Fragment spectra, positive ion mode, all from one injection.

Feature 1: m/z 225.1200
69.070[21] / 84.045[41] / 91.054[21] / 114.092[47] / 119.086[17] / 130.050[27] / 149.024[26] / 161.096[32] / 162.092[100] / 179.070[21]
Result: Small ions: 130.050 C5H8NO3+, 114.092 C6H12NO+, 84.045 C4H6NO+, 69.070 C5H9+. Often a marker: 84.045 (glutamate or glutamine fragment); isomers are possible. No confident formula. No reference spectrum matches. Retention time: 111 s.

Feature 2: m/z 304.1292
60.081[9] = C3H10N+ / 85.029[55] = C4H5O2+ / 125.096[15] = C8H13O+ / 129.066[14] = C5H9N2O2+ / 130.051[19] = C5H8NO3+ / 130.065[100] = C9H8N+ / 143.107[9] / 147.077[18] = C5H11N2O3+ / 158.060[11] = C10H8NO+ / 227.128[6]
Result: Tentatively indol-3-ylacetylglutamine, NC(=O)CCC(NC(=O)Cc1c[nH]c2ccccc12)C(=O)O (C15H17N3O4, [M+H]+). Retention time: 122 s.
Candidates for C15H17N3O4 [M+H]+, with the chance of each: indol-3-ylacetylglutamine, NC(=O)CCC(NC(=O)Cc1c[nH]c2ccccc12)C(=O)O: 0.68; other: 0.32

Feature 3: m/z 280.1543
60.081[11] = C3H10N+ / 84.045[7] = C4H6NO+ / 85.029[100] = C4H5O2+ / 91.054[7] = C7H7+ / 95.086[6] = C7H11+ / 107.049[8] = C7H7O+ / 120.012[24] / 170.045[15] = C7H8NO4+ / 221.081[9] = C12H13O4+ (loss of C3H9N) / 280.154[42] = precursor
Result: Ion formula probably C15H22NO4+. Retention time: 122 s.

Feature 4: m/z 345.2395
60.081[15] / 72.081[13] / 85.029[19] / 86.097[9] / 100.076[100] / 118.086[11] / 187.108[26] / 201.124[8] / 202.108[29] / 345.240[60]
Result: Small ions: 118.086 C5H12NO2+, 100.076 C5H10NO+, 86.097 C5H12N+, 85.029 C4H5O2+, 72.081 C4H10N+, 60.081 C3H10N+. Often a marker: 85.029 (the acylcarnitine marker); isomers are possible. Formula candidates: C17H33N2O5+ (100% of fragment height). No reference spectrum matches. Retention time: 119 s.

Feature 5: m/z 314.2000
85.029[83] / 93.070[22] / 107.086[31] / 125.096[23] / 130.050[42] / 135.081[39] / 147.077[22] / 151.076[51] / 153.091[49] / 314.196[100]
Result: Small ions: 125.096 C8H13O+, 107.086 C8H11+, 93.070 C7H9+, 85.029 C4H5O2+. No confident formula. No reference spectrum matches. Retention time: 116 s.

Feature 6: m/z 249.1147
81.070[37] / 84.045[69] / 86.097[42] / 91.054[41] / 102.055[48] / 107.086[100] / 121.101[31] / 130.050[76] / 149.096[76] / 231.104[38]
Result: Precursor loses H2O to 231.104. Small ions: 121.101 C9H13+, 107.086 C8H11+, 91.054 C7H7+, 81.070 C6H9+. Often a marker: 91.054 (benzyl or tropylium); isomers are possible. No confident formula. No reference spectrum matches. Retention time: 121 s.

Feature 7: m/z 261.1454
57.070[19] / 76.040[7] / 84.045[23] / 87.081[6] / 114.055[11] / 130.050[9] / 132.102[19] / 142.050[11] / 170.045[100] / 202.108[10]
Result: Ion formula C11H21N2O5+; adduct and structure open. Much of the strong signal is not assigned to this ion. Retention time: 116 s.

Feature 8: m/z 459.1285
120.066[2] / 129.066[2] / 130.050[4] = C5H8NO3+ / 182.050[62] = C6H8N5S+ / 208.029[100] = C7H6N5OS+ / 209.032[3] / 214.144[15] = C11H20NO3+ / 215.148[3] / 327.087[52] = C11H15N6O4S+ from *n1cnc2c(NC(=O)NC(C(=O)O)C(C)O)nc(SC)nc21 / 328.090[3]
Result: [M+H]+ of C16H22N6O8S, probably CSc1nc(NC(=O)NC(C(=O)O)C(C)O)c2ncn(C3OC(CO)C(O)C3O)c2n1. Retention time: 120 s.
Candidates for C16H22N6O8S [M+H]+, with the chance of each: CSc1nc(NC(=O)NC(C(=O)O)C(C)O)c2ncn(C3OC(CO)C(O)C3O)c2n1: 0.74; other: 0.26

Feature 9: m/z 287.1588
70.066[11] = C4H8N+ / 99.081[13] = C6H11O+ / 116.071[65] = C5H10NO2+ / 128.107[100] = C7H14NO+ / 130.050[17] = C5H8NO3+ / 141.091[14] = C8H13O2+ / 144.102[26] = C7H14NO2+ / 171.976[24] / 213.987[11] / 269.976[12]
Result: Likely formula C13H22N2O5 ([M+H]+, ion C13H23N2O5+). A better scan would help confirm this. Retention time: 116 s.

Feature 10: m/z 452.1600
93.070[24] = C7H9+ / 121.065[21] = C8H9O+ / 135.081[78] = C9H11O+ / 153.091[23] = C9H13O2+ / 163.076[100] = C10H11O2+ / 175.079[24] = C8H15O2S+ / 181.086[96] = C10H13O3+ / 199.097[71] = C10H15O4+ / 259.100[91] = C12H19O4S+ / 276.125[76] = C15H18NO4+
Result: Ion formula probably C18H30NO10S+. Retention time: 114 s.

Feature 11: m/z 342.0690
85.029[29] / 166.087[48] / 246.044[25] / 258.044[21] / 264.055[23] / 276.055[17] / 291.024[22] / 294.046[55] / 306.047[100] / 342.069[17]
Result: Precursor loses 2 H2O to 306.047. Small ions: 85.029 C4H5O2+. Formula candidates: C11H20NO7S2+ (94% of fragment height). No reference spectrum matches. Retention time: 115 s.

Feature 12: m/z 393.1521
204.088[8] = C9H10N5O+ / 216.088[100] = C10H10N5O+ / 230.104[8] = C11H12N5O+ / 240.088[33] / 246.099[7] / 268.083[6] / 300.109[87] = C14H14N5O3+ (loss of C2H7NO3) / 301.112[6] / 361.126[6] = C15H17N6O5+ (loss of CH4O) / 393.152[28] = precursor
Result: Tentatively COC(=O)NC(C(=O)OC)C(O)Cc1c(C)nc2n(C)c3nc[nH]c3c(=O)n12 (C16H20N6O6, [M+H]+). Retention time: 118 s.
Candidates for C16H20N6O6 [M+H]+, with the chance of each: COC(=O)NC(C(=O)OC)C(O)Cc1c(C)nc2n(C)c3nc[nH]c3c(=O)n12: 0.67; COC(=O)NC(CC(O)c1c(C)nc2n(C)c3nc[nH]c3c(=O)n12)C(=O)OC (in silico): 0.03; other: 0.30

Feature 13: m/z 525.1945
120.012[12] / 130.050[9] = C5H8NO3+ / 204.088[9] = C9H10N5O+ / 216.088[100] = C10H10N5O+ / 230.104[8] = C11H12N5O+ / 240.088[24] / 300.109[95] / 361.126[17] / 375.142[9] / 393.152[63] = C16H21N6O6+
Result: Tentatively COC(=O)NC(C(=O)OC)C(O)Cc1c(C)nc2n(C)c3c(ncn3C3OC(CO)C(O)C3O)c(=O)n12 (C21H28N6O10, [M+H]+). Retention time: 118 s.
Candidates for C21H28N6O10 [M+H]+, with the chance of each: COC(=O)NC(C(=O)OC)C(O)Cc1c(C)nc2n(C)c3c(ncn3C3OC(CO)C(O)C3O)c(=O)n12: 0.58; other: 0.42

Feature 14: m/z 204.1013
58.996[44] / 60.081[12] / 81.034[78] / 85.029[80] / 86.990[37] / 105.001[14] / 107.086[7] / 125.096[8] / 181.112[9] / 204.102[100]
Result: Small ions: 107.086 C8H11+, 85.029 C4H5O2+, 81.034 C5H5O+, 60.081 C3H10N+. Often a marker: 85.029 (the acylcarnitine marker); isomers are possible. No confident formula. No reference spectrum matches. Retention time: 122 s.

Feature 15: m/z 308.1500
71.050[41] = C4H7O+ / 85.065[53] = C5H9O+ / 107.086[20] = C8H11+ / 109.101[40] = C8H13+ / 133.101[85] = C10H13+ / 151.112[79] = C10H15O+ / 169.123[100] = C10H17O2+ / 173.063[23] / 291.126[33] / 308.151[30] = precursor
Result: Ion formula probably C16H22NO5+. A better scan would help confirm this. Retention time: 126 s.

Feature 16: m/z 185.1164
57.034[45] = C3H5O+ / 81.070[29] = C6H9+ / 83.086[100] = C6H11+ / 93.070[34] = C7H9+ (loss of C3H8O3) / 107.086[61] = C8H11+ (loss of C2H6O3) / 109.065[80] = C7H9O+ (loss of C3H8O2) / 121.101[45] = C9H13+ (loss of CH2O2 + H2O) / 126.091[44] / 149.096[54] = C10H13O+ (loss of 2 H2O) / 167.107[34] = C10H15O2+ (loss of H2O)
Result: Likely formula C10H16O3 ([M+H]+, ion C10H17O3+). Retention time: 126 s.

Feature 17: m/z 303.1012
84.045[19] = C4H6NO+ / 85.029[53] = C4H5O2+ / 95.086[40] = C7H11+ / 130.050[27] = C5H8NO3+ / 172.043[100] = C7H10NO2S+ / 197.075[33] = C9H13N2OS+ / 198.059[17] = C9H12NO2S+ / 215.085[46] = C9H15N2O2S+ (loss of C3H4O3) / 257.096[26] = C11H17N2O3S+ (loss of CH2O2) / 261.090[33] = C10H17N2O4S+ (loss of C2H2O)
Result: Likely formula C12H18N2O5S ([M+H]+, ion C12H19N2O5S+). Retention time: 110 s.

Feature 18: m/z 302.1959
60.081[14] = C3H10N+ / 81.070[48] = C6H9+ / 85.029[18] = C4H5O2+ / 99.081[100] = C6H11O+ / 107.049[8] = C7H7O+ / 141.091[7] = C8H13O2+ / 145.050[5] = C6H9O4+ / 159.102[6] = C8H15O3+ / 243.123[11] = C12H19O5+ (loss of C3H9N) / 302.196[85] = precursor
Result: Likely formula C15H27NO5 ([M+H]+, ion C15H28NO5+). Likely class: Fatty Acyls. Retention time: 123 s.

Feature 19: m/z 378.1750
86.097[4] / 100.076[100] / 118.086[4] / 121.101[4] / 167.107[13] = C10H15O2+ / 185.118[4] = C10H17O3+ / 201.058[4] / 201.124[7] / 202.144[28] = C10H20NO3+ / 203.057[5]
Result: Ion formula probably C16H28NO9+. A better scan would help confirm this. Retention time: 117 s.

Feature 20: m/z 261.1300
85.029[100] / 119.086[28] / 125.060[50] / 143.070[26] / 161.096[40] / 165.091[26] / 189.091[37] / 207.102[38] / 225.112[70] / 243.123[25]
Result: Small ions: 119.086 C9H11+. No confident formula. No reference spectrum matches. Retention time: 126 s.

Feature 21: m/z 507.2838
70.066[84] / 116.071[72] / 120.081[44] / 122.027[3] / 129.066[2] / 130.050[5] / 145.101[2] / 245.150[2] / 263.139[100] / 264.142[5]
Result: Small ions: 130.050 C5H8NO3+, 120.081 C8H10N+, 116.071 C5H10NO2+, 70.066 C4H8N+. Often a marker: 120.081 (phenylalanine immonium), 70.066 (proline immonium); isomers are possible. No confident formula. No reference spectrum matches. Retention time: 120 s.

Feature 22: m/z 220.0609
118.065[2] / 120.081[2] / 146.060[5] = C9H8NO+ (loss of C2H2O3) / 174.055[11] = C10H8NO2+ (loss of CH2O2) / 183.032[3] / 192.066[100] = C10H10NO3+ (loss of CO) / 193.069[5] / 201.043[9] / 203.040[3] / 220.061[84] = precursor
Result: Tentatively 4-hydroxy-8-methoxyquinoline-2-carboxylic acid, COc1cccc2c(O)cc(C(=O)O)nc12 (C11H9NO4, [M+H]+). Retention time: 114 s.
Candidates for C11H9NO4 [M+H]+, with the chance of each: 4-hydroxy-8-methoxyquinoline-2-carboxylic acid, COc1cccc2c(O)cc(C(=O)O)nc12: 0.55; other: 0.45

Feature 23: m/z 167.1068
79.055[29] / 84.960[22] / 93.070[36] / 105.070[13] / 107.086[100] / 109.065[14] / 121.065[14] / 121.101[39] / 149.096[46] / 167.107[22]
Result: Precursor loses H2O to 149.096, CH2O2 to 121.101, C2H6O to 121.065, C2H4O2 to 107.086. Formula candidates: C10H15O2+ (72% of fragment height). Assuming C10H15O2+: main product ions: 149.096 C10H13O+, 121.101 C9H13+, 121.065 C8H9O+, 109.065 C7H9O+, 107.086 C8H11+, 105.070 C8H9+, 93.070 C7H9+, 79.055 C6H7+. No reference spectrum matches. Retention time: 113 s.

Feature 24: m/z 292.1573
60.081[12] = C3H10N+ / 75.027[10] = C3H7S+ / 85.029[20] = C4H5O2+ / 89.042[100] = C4H9S+ / 103.058[9] = C5H11S+ / 130.086[6] = C6H12NO2+ / 131.053[8] = C6H11OS+ / 185.081[5] = C9H13O4+ / 233.084[8] = C10H17O4S+ (loss of C3H9N) / 292.157[71] = precursor
Result: Ion formula probably C13H26NO4S+. A better scan would help confirm this. Retention time: 123 s.

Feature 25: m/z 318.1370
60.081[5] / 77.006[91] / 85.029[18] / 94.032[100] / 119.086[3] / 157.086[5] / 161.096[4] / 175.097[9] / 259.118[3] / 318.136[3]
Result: Formula candidates: C14H24NO5S+ (97% of fragment height). If right, neutral C14H23NO5S, [M+H]+. Assuming C14H24NO5S+: fragments: 175.097 C8H15O4+, 161.096 C11H13O+, 157.086 C8H13O3+, 94.032 C2H8NOS+, 85.029 C4H5O2+, 77.006 C2H5OS+, 60.081 C3H10N+. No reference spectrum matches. Retention time: 124 s.

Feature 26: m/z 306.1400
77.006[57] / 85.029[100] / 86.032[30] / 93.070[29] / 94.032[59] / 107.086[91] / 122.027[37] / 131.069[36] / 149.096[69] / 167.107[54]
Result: Small ions: 93.070 C7H9+, 85.029 C4H5O2+. No confident formula. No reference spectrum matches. Retention time: 112 s.

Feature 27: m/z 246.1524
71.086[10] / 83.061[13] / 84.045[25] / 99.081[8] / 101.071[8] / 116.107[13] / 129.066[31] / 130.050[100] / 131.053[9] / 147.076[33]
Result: Small ions: 84.045 C4H6NO+, 71.086 C5H11+. Often a marker: 84.045 (glutamate or glutamine fragment); isomers are possible. No confident formula. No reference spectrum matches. Retention time: 120 s.

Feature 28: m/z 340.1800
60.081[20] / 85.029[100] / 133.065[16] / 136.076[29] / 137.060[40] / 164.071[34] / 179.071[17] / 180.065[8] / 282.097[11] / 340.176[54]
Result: Small ions: 136.076 C8H10NO+, 85.029 C4H5O2+, 60.081 C3H10N+. Often a marker: 136.076 (tyrosine immonium), 85.029 (the acylcarnitine marker); isomers are possible. No confident formula. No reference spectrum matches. Retention time: 117 s.

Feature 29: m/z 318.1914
60.081[25] = C3H10N+ / 83.086[20] = C6H11+ / 85.029[74] = C4H5O2+ / 111.081[18] = C7H11O+ / 139.076[18] = C8H11O2+ / 144.102[7] = C7H14NO2+ / 157.086[51] = C8H13O3+ / 175.097[56] = C8H15O4+ / 259.118[23] = C12H19O6+ (loss of C3H9N) / 318.191[100] = precursor
Result: Tentatively the lipid CAR 8:1;O2 (C15H27NO6, [M+H]+). Retention time: 114 s.

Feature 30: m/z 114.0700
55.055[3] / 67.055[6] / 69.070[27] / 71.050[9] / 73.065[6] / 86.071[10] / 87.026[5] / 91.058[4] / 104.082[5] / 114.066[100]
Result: Small ions: 55.055 C4H7+. No confident formula. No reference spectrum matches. Retention time: 115 s.

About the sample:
Source: Homo sapiens
Acquired on: Q Exactive
Sample metadata: method: C18 positive ESI, Q Exactive; material: urine; clinical group: healthy; extract: methanol
Project: Amerindians UrbanizationGradient
